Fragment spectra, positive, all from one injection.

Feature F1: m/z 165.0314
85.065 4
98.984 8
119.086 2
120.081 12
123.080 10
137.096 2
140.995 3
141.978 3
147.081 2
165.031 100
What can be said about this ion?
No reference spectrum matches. No formula scored well. Losses from the precursor: HPO3 to 85.065. Low-mass fragments fit 85.065 C5H9O+. RT = 85 s

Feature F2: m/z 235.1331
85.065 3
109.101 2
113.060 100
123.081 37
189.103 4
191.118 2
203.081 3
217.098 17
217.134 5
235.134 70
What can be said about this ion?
Ion C14H19O3+, likely [M+H]+ of C14H18O3; structure open. Estimated probability 0.79. RT = 133 s

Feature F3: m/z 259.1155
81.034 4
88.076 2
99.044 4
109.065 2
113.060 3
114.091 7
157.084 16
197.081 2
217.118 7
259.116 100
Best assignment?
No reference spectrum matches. No formula scored well. Low-mass fragments fit 114.091 C6H12NO+, 109.065 C7H9O+, 81.034 C5H5O+. RT = 172 s

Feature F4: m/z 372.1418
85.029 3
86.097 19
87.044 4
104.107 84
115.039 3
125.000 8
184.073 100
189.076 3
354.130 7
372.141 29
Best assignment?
Ion C13H27NO9P+, likely [M+H]+ of C13H26NO9P; structure open. Estimated probability 0.96. RT = 59 s

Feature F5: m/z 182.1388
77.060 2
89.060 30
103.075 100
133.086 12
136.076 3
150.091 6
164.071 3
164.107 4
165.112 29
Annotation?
[M+NH4]+ of C7H16O4, probably Triethylene glycol monomethyl ether, COCCOCCOCCO. Class: Organooxygen compounds. Estimated probability 0.80. RT = 126 s.
Ranked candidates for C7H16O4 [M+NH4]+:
  Triethylene glycol monomethyl ether, COCCOCCOCCO: 80%
  other: 20%

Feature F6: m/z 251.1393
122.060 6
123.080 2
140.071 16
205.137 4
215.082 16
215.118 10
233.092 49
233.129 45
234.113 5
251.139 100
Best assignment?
Ion C13H19N2O3+, likely [M+H]+ of C13H18N2O3; structure open. Estimated probability 0.77. RT = 169 s

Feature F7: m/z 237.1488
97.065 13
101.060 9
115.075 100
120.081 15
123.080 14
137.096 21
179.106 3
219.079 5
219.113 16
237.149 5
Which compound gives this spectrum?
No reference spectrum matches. Formula candidates: C14H21O3+ 0.88. Low-mass fragments fit 137.096 C9H13O+, 115.075 C6H11O2+, 97.065 C6H9O+. RT = 128 s

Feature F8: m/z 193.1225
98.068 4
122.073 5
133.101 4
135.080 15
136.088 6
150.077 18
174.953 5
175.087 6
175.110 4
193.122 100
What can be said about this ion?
Ion formula C12H17O2+; adduct and structure open. Estimated probability 0.99. RT = 109 s

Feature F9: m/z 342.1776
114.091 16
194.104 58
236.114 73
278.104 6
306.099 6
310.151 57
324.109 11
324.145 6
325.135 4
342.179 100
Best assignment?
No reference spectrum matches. No formula scored well. Losses from the precursor: CH4O to 310.151. Low-mass fragments fit 114.091 C6H12NO+. RT = 161 s

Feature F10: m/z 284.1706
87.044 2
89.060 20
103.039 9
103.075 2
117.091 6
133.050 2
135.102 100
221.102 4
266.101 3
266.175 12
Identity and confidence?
Ion C11H26NO7+, likely [M+NH4]+ of C11H22O7; structure open. A better scan would help confirm this. Estimated probability 0.89. RT = 155 s.
Ranked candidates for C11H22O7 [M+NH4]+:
  O=COCCOCCOCCOCCOCCO (in silico): 17%
  other: 83%

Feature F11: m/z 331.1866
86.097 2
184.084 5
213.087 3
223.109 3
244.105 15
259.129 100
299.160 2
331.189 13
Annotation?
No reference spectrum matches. Formula candidates: C15H27N2O6+ 0.64. The first would be C15H26N2O6 as [M+H]+. RT = 133 s

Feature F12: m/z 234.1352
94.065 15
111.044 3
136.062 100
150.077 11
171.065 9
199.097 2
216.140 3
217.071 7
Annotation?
Ion C11H16N5O+, likely [M+H]+ of C11H15N5O; structure open. Estimated probability 0.90. RT = 175 s.
Ranked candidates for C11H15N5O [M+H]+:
  N-(7H-purin-6-yl)hexanamide, CCCCCC(=O)Nc1ncnc2nc[nH]c12: 10%
  CC(C)C(C)C(=O)Nc1ncnc2[nH]cnc12 (in silico): 4%
  CC(C)CCC(=O)Nc1ncnc2nc[nH]c12 (in silico): 3%
  other: 83%

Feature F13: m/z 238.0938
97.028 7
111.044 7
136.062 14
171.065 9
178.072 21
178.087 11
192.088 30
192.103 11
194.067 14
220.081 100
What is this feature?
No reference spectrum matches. No formula scored well. Losses from the precursor: CH2O2 to 192.088, C2H4O2 to 178.072. Low-mass fragments fit 171.065 C8H11O4+, 136.062 C5H6N5+. RT = 58 s

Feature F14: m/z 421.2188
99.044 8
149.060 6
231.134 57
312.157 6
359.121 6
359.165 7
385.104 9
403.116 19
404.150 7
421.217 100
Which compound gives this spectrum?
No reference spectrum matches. No formula scored well. Low-mass fragments fit 99.044 C5H7O2+. RT = 73 s

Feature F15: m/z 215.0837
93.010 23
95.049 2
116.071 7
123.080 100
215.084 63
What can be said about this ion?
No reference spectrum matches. Formula candidates: C11H16ClO2+ 0.15. Low-mass fragments fit 116.071 C5H10NO2+. RT = 87 s

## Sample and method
Source given for the study: environmental samples
Instrument: Q Exactive
Preparation in this study: DOM solid-phase extracted on PPL cartridges, eluted with methanol; LC-MS on Q Exactive.
Material: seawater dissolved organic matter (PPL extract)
Setting: water depth 2 m
Extract: PPL solid-phase extraction, methanol
Dataset: DOM - Patagonia Fjord
